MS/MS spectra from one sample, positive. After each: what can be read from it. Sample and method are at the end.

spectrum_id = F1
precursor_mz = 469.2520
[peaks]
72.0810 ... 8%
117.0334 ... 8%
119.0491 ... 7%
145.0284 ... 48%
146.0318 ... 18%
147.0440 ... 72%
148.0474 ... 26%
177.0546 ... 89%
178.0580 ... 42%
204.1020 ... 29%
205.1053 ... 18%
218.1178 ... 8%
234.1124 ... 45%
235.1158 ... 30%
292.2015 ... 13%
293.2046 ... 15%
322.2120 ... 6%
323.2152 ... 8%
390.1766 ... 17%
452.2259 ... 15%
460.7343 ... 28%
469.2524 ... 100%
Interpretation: Ion C26H34N3O5+, likely [M+H]+ of C26H33N3O5; structure open. What was isolated is the M+1 isotope of that ion. tR 494 s.

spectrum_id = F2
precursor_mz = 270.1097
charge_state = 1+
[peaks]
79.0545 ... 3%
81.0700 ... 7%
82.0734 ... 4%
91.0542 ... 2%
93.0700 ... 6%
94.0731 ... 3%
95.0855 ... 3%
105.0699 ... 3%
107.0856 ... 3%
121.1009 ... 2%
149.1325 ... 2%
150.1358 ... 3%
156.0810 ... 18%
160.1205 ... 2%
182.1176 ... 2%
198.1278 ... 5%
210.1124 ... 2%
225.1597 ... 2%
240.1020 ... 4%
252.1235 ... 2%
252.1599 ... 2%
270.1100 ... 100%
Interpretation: Ion C14H17NNaO3+, likely [M+Na]+ of C14H17NO3; structure open. Likely class: Cinnamic acids and derivatives. This ion alone may not settle the call. tR 537 s.
Assigned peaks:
  79.0545: C6H7+
  81.0700: C6H9+
  91.0542: C7H7+
  93.0700: C7H9+
  95.0855: C7H11+
  105.0699: C8H9+
  107.0856: C8H11+
  121.1009: C9H13+
  149.1325: C11H17+
  156.0810: C11H10N+
  182.1176: C10H16NO2+ loss of C4HNaO
  210.1124: C11H16NO3+ loss of C3HNa
  270.1100: C14H17NNaO3+ precursor

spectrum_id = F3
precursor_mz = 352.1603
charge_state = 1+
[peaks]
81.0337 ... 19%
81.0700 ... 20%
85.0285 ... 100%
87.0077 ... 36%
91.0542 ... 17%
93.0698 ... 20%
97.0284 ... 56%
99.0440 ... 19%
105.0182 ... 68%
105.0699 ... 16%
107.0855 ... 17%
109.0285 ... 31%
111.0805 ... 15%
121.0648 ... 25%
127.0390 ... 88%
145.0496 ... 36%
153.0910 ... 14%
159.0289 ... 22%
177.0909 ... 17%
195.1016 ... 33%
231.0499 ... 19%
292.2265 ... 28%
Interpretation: Best ion formula, uncertain: C14H26NO9+. This scan alone may not settle the call. tR 547 s.
Assigned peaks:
  81.0337: C5H5O+
  81.0700: C6H9+
  85.0285: C4H5O2+
  87.0077: C3H3O3+
  91.0542: C7H7+
  93.0698: C7H9+
  97.0284: C5H5O2+
  99.0440: C5H7O2+
  105.0182: C3H5O4+
  105.0699: C8H9+
  107.0855: C8H11+
  109.0285: C6H5O2+
  111.0805: C7H11O+
  121.0648: C8H9O+
  127.0390: C6H7O3+
  145.0496: C6H9O4+
  153.0910: C9H13O2+
  159.0289: C6H7O5+
  177.0909: C11H13O2+
  195.1016: C11H15O3+

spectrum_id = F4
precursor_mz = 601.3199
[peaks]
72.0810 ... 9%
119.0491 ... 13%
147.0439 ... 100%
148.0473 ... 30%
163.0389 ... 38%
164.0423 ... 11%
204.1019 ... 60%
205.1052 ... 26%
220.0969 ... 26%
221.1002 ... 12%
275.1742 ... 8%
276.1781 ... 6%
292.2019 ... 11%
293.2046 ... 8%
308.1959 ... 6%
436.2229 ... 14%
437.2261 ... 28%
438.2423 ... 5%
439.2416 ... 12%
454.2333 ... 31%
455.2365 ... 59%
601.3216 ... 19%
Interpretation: Low-mass fragments fit 72.0810 C4H10N+. tR 559 s.

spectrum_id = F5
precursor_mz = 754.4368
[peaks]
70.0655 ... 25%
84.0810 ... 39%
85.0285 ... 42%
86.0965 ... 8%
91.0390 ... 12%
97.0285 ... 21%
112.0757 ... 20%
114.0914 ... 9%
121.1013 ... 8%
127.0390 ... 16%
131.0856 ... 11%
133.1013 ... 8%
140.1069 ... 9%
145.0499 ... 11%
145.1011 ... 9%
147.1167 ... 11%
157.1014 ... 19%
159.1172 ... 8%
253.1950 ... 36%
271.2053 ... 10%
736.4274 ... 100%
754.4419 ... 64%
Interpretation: Formula candidates: C39H64NO13+, score 0.85. Under C39H64NO13+: peaks explained: 736.4274 C39H62NO12+, 271.2053 C19H27O+, 253.1950 C19H25+, 159.1172 C12H15+, 157.1014 C12H13+, 147.1167 C11H15+, 145.1011 C11H13+, 145.0499 C6H9O4+, 140.1069 C8H14NO+, 133.1013 C10H13+, 131.0856 C10H11+, 127.0390 C6H7O3+, 121.1013 C9H13+, 114.0914 C6H12NO+, 112.0757 C6H10NO+, 97.0285 C5H5O2+, 91.0390 C3H7O3+, 86.0965 C5H12N+, 85.0285 C4H5O2+, 84.0810 C5H10N+, 70.0655 C4H8N+. Precursor loses H2O to 736.4274. tR 498 s.

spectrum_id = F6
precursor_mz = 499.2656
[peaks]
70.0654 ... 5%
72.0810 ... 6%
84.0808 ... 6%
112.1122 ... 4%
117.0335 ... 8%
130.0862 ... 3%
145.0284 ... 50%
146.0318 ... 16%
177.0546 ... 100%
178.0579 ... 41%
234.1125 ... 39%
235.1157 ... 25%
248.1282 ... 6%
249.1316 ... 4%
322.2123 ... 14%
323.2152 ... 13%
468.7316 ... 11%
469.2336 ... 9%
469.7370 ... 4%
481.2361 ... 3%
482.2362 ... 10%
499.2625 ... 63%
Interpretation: Low-mass fragments fit 84.0808 C5H10N+, 72.0810 C4H10N+. tR 500 s.

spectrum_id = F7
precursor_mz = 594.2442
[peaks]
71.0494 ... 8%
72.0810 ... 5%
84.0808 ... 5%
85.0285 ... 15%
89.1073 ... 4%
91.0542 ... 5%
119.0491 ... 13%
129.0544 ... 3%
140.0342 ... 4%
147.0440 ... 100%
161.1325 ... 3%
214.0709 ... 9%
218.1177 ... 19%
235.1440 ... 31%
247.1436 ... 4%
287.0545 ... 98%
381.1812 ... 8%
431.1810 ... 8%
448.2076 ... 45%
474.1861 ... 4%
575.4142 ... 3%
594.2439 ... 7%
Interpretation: Best ion formula, uncertain: C31H36N3O9+. tR 522 s.
Assigned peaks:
  71.0494: C4H7O+
  72.0810: C4H10N+
  84.0808: C5H10N+
  85.0285: C4H5O2+
  89.1073: C4H13N2+
  91.0542: C7H7+
  119.0491: C8H7O+
  147.0440: C9H7O2+
  214.0709: C9H12NO5+
  218.1177: C13H16NO2+
  235.1440: C13H19N2O2+
  287.0545: C15H11O6+
  381.1812: C22H25N2O4+
  431.1810: C22H27N2O7+
  448.2076: C22H30N3O7+
  594.2439: C31H36N3O9+ precursor

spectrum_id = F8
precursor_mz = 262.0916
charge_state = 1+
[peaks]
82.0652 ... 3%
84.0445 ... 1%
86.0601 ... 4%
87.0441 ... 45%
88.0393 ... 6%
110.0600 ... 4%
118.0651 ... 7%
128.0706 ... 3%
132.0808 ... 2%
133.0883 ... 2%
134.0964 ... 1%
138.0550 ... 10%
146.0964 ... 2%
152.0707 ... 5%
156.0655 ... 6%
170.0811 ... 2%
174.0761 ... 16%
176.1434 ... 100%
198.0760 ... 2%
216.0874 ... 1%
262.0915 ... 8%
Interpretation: Low-mass fragments fit 156.0655 C7H10NO3+, 152.0707 C8H10NO2+, 138.0550 C7H8NO2+, 88.0393 C3H6NO2+, 87.0441 C4H7O2+. tR 507 s.

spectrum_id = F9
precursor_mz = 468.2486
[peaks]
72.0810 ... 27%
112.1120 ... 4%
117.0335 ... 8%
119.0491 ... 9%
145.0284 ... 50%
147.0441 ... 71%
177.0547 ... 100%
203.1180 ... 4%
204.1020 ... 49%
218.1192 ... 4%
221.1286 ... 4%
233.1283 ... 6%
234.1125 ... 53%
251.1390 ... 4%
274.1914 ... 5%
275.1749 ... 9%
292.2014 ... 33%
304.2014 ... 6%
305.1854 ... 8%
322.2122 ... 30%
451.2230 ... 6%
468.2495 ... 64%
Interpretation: Tentatively COc1cc(C=CC(=O)NCCCNCCCCNC(=O)C=Cc2ccc(O)cc2)ccc1O or a related isomer (C26H33N3O5, [M+H]+). Likely class: Cinnamic acids and derivatives. tR 491 s.
Possible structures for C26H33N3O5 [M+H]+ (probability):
  18% COc1cc(C=CC(=O)N(CCCCN)CCCNC(=O)C=Cc2ccc(O)cc2)ccc1O
  10% COc1cc(C=CC(=O)NCCCN(CCCCN)C(=O)C=Cc2ccc(O)cc2)ccc1O
  4% COc1cc(C=CC(=O)NCCCCNCCCNC(=O)C=Cc2ccc(O)cc2)ccc1O
  4% COc1cc(C=CC(=O)NCCCNCCCCNC(=O)C=Cc2ccc(O)cc2)ccc1O
  64% something else
Assigned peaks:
  72.0810: C4H10N+
  112.1120: C7H14N+
  117.0335: C8H5O+
  119.0491: C8H7O+
  145.0284: C9H5O2+
  147.0441: C9H7O2+
  177.0547: C10H9O3+
  204.1020: C12H14NO2+
  221.1286: C12H17N2O2+
  233.1283: C13H17N2O2+
  234.1125: C13H16NO3+
  274.1914: C16H24N3O+
  275.1749: C16H23N2O2+
  292.2014: C16H26N3O2+
  304.2014: C17H26N3O2+
  305.1854: C17H25N2O3+
  322.2122: C17H28N3O3+
  451.2230: C26H31N2O5+ loss of NH3
  468.2495: C26H34N3O5+ precursor

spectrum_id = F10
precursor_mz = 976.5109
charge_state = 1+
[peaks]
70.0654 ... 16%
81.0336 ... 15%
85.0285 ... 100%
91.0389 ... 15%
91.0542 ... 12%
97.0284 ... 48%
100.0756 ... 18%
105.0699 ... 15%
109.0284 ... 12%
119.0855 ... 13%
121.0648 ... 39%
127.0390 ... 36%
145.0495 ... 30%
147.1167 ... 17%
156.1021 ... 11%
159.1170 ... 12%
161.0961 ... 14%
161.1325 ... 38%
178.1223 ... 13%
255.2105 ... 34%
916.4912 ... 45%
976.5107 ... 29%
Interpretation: Ion C47H78NO20+, likely [M+H]+ of C47H77NO20; structure open. Likely class: Steroids and steroid derivatives. tR 502 s.
Assigned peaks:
  70.0654: C4H8N+
  81.0336: C5H5O+
  85.0285: C4H5O2+
  91.0389: C3H7O3+
  91.0542: C7H7+
  97.0284: C5H5O2+
  100.0756: C5H10NO+
  105.0699: C8H9+
  109.0284: C6H5O2+
  119.0855: C9H11+
  121.0648: C8H9O+
  127.0390: C6H7O3+
  145.0495: C6H9O4+
  147.1167: C11H15+
  156.1021: C8H14NO2+
  159.1170: C12H15+
  161.0961: C11H13O+
  161.1325: C12H17+
  178.1223: C11H16NO+
  255.2105: C19H27+
  916.4912: C45H74NO18+ loss of C2H4O2
  976.5107: C47H78NO20+ precursor

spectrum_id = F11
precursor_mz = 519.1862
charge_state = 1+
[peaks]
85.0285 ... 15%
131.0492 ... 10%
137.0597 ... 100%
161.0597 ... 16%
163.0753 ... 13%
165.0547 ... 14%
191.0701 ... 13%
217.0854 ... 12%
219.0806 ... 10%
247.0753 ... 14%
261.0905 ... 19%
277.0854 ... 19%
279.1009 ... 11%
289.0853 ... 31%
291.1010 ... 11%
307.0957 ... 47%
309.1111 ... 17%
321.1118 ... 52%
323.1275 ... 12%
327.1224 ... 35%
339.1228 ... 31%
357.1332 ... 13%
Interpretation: Tentatively COc1cc(C2Oc3c(OC)cc(C=CC=O)cc3C2COC2OC(CO)C(O)C(O)C2O)ccc1O or a related isomer (C26H30O11, [M+H]+). tR 537 s.
Possible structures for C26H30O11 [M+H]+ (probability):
  20% COc1cc(C2Oc3c(OC)cc(C=CC=O)cc3C2COC2OC(CO)C(O)C(O)C2O)ccc1O
  80% something else
Assigned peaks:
  85.0285: C4H5O2+
  131.0492: C9H7O+
  137.0597: C8H9O2+
  161.0597: C10H9O2+
  163.0753: C10H11O2+
  165.0547: C9H9O3+
  191.0701: C11H11O3+
  217.0854: C13H13O3+
  219.0806: C16H11O+
  247.0753: C17H11O2+
  261.0905: C18H13O2+
  277.0854: C18H13O3+
  279.1009: C18H15O3+
  291.1010: C19H15O3+
  307.0957: C19H15O4+
  309.1111: C19H17O4+
  321.1118: C20H17O4+
  323.1275: C20H19O4+
  327.1224: C19H19O5+
  339.1228: C20H19O5+
  357.1332: C20H21O6+

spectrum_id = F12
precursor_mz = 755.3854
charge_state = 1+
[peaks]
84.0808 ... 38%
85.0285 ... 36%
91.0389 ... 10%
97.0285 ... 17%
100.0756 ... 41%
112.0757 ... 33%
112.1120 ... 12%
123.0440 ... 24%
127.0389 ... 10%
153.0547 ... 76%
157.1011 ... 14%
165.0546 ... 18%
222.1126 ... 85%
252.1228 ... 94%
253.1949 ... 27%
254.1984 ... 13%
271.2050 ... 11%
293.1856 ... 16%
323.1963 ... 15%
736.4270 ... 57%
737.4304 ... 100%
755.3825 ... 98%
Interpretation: Low-mass fragments fit 157.1011 C12H13+, 153.0547 C8H9O3+, 127.0389 C6H7O3+, 123.0440 C7H7O2+, 112.1120 C7H14N+, 112.0757 C6H10NO+, 100.0756 C5H10NO+, 97.0285 C5H5O2+, 91.0389 C3H7O3+, 85.0285 C4H5O2+, 84.0808 C5H10N+. Commonly read as 84.0808 (lysine or pipecolate immonium), though other structures fit. tR 493 s.

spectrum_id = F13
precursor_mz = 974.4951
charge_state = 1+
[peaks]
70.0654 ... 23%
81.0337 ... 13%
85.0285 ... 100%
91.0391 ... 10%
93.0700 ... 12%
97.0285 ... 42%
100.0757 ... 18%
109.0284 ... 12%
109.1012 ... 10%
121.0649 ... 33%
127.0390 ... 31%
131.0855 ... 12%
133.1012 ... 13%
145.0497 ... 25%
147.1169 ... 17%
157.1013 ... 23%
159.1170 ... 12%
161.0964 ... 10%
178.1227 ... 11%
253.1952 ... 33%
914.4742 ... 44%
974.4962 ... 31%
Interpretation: Ion C47H76NO20+, likely [M+H]+ of C47H75NO20; structure open. tR 500 s.
Assigned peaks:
  70.0654: C4H8N+
  81.0337: C5H5O+
  85.0285: C4H5O2+
  91.0391: C3H7O3+
  93.0700: C7H9+
  97.0285: C5H5O2+
  100.0757: C5H10NO+
  109.0284: C6H5O2+
  109.1012: C8H13+
  121.0649: C8H9O+
  127.0390: C6H7O3+
  131.0855: C10H11+
  133.1012: C10H13+
  145.0497: C6H9O4+
  147.1169: C11H15+
  157.1013: C12H13+
  159.1170: C12H15+
  161.0964: C11H13O+
  178.1227: C11H16NO+
  253.1952: C19H25+
  914.4742: C45H72NO18+ loss of C2H4O2
  974.4962: C47H76NO20+ precursor

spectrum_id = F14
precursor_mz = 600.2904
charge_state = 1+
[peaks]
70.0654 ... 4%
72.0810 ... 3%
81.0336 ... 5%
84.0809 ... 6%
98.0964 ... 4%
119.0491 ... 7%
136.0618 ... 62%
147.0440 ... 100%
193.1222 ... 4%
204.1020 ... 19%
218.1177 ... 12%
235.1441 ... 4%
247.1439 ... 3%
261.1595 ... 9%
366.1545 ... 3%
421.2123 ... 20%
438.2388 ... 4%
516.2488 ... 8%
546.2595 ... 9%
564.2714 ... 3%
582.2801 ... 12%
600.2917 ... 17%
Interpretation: Ion C31H42N3O9+, likely [M+H]+ of C31H41N3O9; structure open. tR 489 s.
Assigned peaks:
  70.0654: C4H8N+
  81.0336: C5H5O+
  84.0809: C5H10N+
  119.0491: C8H7O+
  147.0440: C9H7O2+
  193.1222: C12H17O2+
  204.1020: C12H14NO2+
  218.1177: C13H16NO2+
  261.1595: C15H21N2O2+
  421.2123: C25H29N2O4+
  516.2488: C30H34N3O5+ loss of CH8O4
  546.2595: C31H36N3O6+ loss of 3 H2O
  582.2801: C31H40N3O8+ loss of H2O
  600.2917: C31H42N3O9+ precursor

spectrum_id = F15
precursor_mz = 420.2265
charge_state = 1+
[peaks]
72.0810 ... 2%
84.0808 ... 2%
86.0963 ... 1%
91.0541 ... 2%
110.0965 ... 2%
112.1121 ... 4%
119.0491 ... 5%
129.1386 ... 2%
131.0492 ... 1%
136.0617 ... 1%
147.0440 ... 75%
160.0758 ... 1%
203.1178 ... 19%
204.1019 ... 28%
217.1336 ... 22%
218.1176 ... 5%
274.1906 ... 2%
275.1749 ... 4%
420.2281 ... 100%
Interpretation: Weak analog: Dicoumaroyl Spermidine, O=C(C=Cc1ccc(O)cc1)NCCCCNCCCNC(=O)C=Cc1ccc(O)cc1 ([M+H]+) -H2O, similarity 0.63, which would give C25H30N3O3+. Low-mass fragments fit 112.1121 C7H14N+. tR 571 s.

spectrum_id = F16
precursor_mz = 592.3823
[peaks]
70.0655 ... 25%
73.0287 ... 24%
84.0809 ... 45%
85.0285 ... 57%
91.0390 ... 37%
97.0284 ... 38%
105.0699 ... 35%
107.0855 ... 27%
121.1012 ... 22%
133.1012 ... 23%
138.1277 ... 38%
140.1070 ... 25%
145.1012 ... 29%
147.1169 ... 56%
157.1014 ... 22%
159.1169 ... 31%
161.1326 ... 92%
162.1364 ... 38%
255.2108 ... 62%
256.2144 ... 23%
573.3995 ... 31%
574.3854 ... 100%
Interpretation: Best ion formula, uncertain: C33H54NO8+. This scan alone may not settle the call. tR 505 s.
Assigned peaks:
  70.0655: C4H8N+
  73.0287: C3H5O2+
  84.0809: C5H10N+
  85.0285: C4H5O2+
  91.0390: C3H7O3+
  97.0284: C5H5O2+
  105.0699: C8H9+
  107.0855: C8H11+
  121.1012: C9H13+
  133.1012: C10H13+
  138.1277: C9H16N+
  140.1070: C8H14NO+
  145.1012: C11H13+
  147.1169: C11H15+
  157.1014: C12H13+
  159.1169: C12H15+
  161.1326: C12H17+
  255.2108: C19H27+

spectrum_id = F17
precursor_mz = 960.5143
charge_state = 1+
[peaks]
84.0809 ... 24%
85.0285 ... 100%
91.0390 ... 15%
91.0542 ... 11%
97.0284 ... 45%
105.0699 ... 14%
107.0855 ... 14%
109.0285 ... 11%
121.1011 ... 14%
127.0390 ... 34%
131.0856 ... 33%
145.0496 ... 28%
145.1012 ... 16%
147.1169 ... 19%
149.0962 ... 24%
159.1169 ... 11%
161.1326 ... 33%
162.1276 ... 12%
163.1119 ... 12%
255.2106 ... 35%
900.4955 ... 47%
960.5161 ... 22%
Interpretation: Ion C47H78NO19+, likely [M+H]+ of C47H77NO19; structure open. tR 511 s.
Possible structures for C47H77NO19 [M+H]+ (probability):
  12% CC(=O)OC1CC(C)CNC12OC1CC3C4CCC5CC(OC6OC(CO)C(OC7OC(CO)C(O)C(O)C7OC7OC(CO)C(O)C(O)C7O)C(O)C6O)CCC5(C)C4CCC3(C)C1C2C (in silico)
  4% CC(=O)OC1CC(C)CNC12OC1CC3C4CCC5CC(OC6OC(CO)C(O)C(OC7OC(CO)C(O)C(O)C7O)C6OC6OC(CO)C(O)C(O)C6O)CCC5(C)C4CCC3(C)C1C2C (in silico)
  84% something else
Assigned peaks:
  84.0809: C5H10N+
  85.0285: C4H5O2+
  91.0390: C3H7O3+
  91.0542: C7H7+
  97.0284: C5H5O2+
  105.0699: C8H9+
  107.0855: C8H11+
  109.0285: C6H5O2+
  121.1011: C9H13+
  127.0390: C6H7O3+
  131.0856: C10H11+
  145.0496: C6H9O4+
  145.1012: C11H13+
  147.1169: C11H15+
  149.0962: C10H13O+
  159.1169: C12H15+
  161.1326: C12H17+
  162.1276: C11H16N+
  163.1119: C11H15O+
  255.2106: C19H27+
  900.4955: C45H74NO17+ loss of C2H4O2
  960.5161: C47H78NO19+ precursor

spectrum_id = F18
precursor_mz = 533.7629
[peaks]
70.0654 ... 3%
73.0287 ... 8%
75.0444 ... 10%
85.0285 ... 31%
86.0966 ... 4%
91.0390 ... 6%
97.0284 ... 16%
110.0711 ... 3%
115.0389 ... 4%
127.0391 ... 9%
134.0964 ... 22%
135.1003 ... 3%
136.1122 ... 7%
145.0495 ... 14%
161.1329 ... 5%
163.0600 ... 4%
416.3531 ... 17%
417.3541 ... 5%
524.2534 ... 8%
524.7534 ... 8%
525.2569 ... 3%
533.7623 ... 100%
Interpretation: Low-mass fragments fit 161.1329 C12H17+, 136.1122 C9H14N+, 134.0964 C9H12N+, 127.0391 C6H7O3+, 115.0389 C5H7O3+, 110.0711 C5H8N3+, 97.0284 C5H5O2+, 91.0390 C3H7O3+, 86.0966 C5H12N+, 85.0285 C4H5O2+, 75.0444 C3H7O2+, 73.0287 C3H5O2+, 70.0654 C4H8N+. tR 505 s.

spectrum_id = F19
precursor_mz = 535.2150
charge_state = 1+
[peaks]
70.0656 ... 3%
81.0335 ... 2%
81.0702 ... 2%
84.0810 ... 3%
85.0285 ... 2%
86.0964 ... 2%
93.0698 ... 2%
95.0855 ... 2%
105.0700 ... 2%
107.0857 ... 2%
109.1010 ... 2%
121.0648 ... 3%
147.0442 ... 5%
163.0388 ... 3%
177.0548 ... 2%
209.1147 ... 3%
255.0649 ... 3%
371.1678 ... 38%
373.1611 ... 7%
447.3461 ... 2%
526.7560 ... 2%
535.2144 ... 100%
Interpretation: Best ion formula, uncertain: C25H36NaO11+. tR 551 s.
Assigned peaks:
  81.0335: C5H5O+
  81.0702: C6H9+
  85.0285: C4H5O2+
  93.0698: C7H9+
  95.0855: C7H11+
  105.0700: C8H9+
  107.0857: C8H11+
  109.1010: C8H13+
  121.0648: C8H9O+
  147.0442: C9H7O2+
  163.0388: C9H7O3+
  177.0548: C10H9O3+
  209.1147: C10H18NaO3+
  255.0649: C15H11O4+
  371.1678: C16H28NaO8+
  373.1611: C19H26NaO6+
  535.2144: C25H36NaO11+ precursor

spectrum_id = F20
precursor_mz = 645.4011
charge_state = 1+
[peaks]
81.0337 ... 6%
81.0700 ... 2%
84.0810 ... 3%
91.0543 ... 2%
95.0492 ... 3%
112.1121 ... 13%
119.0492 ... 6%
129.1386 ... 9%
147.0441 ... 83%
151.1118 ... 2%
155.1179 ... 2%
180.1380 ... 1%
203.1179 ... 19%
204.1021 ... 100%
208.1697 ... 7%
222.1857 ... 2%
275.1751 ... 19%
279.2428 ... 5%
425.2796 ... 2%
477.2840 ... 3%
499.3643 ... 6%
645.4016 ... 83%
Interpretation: Ion C38H53N4O5+, likely [M+H]+ of C38H52N4O5; structure open. tR 553 s.
Assigned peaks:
  81.0337: C5H5O+
  112.1121: C7H14N+
  119.0492: C8H7O+
  129.1386: C7H17N2+
  147.0441: C9H7O2+
  203.1179: C12H15N2O+
  204.1021: C12H14NO2+
  208.1697: C13H22NO+
  275.1751: C16H23N2O2+
  279.2428: C17H31N2O+
  499.3643: C29H47N4O3+
  645.4016: C38H53N4O5+ precursor

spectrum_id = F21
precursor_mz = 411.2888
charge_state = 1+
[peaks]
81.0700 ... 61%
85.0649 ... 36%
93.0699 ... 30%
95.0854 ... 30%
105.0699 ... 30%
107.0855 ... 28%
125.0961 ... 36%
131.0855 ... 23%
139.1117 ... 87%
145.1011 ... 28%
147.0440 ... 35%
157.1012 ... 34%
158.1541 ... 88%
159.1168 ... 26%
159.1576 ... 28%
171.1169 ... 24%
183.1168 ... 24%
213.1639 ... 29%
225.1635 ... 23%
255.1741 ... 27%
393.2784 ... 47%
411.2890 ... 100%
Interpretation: Ion formula C27H39O3+; adduct and structure open. tR 575 s.
Assigned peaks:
  81.0700: C6H9+
  85.0649: C5H9O+
  93.0699: C7H9+
  95.0854: C7H11+
  105.0699: C8H9+
  107.0855: C8H11+
  125.0961: C8H13O+
  131.0855: C10H11+
  139.1117: C9H15O+
  145.1011: C11H13+
  147.0440: C9H7O2+
  157.1012: C12H13+
  159.1168: C12H15+
  171.1169: C13H15+
  183.1168: C14H15+
  213.1639: C16H21+
  225.1635: C17H21+
  255.1741: C18H23O+
  393.2784: C27H37O2+ loss of H2O
  411.2890: C27H39O3+ precursor

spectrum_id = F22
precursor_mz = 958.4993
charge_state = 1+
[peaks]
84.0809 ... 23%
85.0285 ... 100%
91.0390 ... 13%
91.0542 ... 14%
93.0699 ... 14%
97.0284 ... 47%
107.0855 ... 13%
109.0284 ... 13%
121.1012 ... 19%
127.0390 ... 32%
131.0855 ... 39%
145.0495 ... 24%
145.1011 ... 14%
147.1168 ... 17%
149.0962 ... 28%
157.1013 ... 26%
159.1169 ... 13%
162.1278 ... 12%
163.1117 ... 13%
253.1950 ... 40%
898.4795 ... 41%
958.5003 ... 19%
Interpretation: Ion C47H76NO19+, likely [M+H]+ of C47H75NO19; structure open. tR 509 s.
Possible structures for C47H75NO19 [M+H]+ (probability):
  12% CC(=O)OC1CC(C)CNC12OC1CC3C4CC=C5CC(OC6OC(CO)C(OC7OC(CO)C(O)C(O)C7OC7OC(CO)C(O)C(O)C7O)C(O)C6O)CCC5(C)C4CCC3(C)C1C2C (in silico)
  88% something else
Assigned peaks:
  84.0809: C5H10N+
  85.0285: C4H5O2+
  91.0390: C3H7O3+
  91.0542: C7H7+
  93.0699: C7H9+
  97.0284: C5H5O2+
  107.0855: C8H11+
  109.0284: C6H5O2+
  121.1012: C9H13+
  127.0390: C6H7O3+
  131.0855: C10H11+
  145.0495: C6H9O4+
  145.1011: C11H13+
  147.1168: C11H15+
  149.0962: C10H13O+
  157.1013: C12H13+
  159.1169: C12H15+
  162.1278: C11H16N+
  163.1117: C11H15O+
  253.1950: C19H25+
  898.4795: C45H72NO17+ loss of C2H4O2
  958.5003: C47H76NO19+ precursor

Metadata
Organism: Solanum lycopersicum
MS platform: Q Exactive
This injection: method: Scherzo column, positive ESI, Q Exactive; extract: methanol-water (1:1); material: Leaves
Dataset: Tomato Endophyte Positive Mode
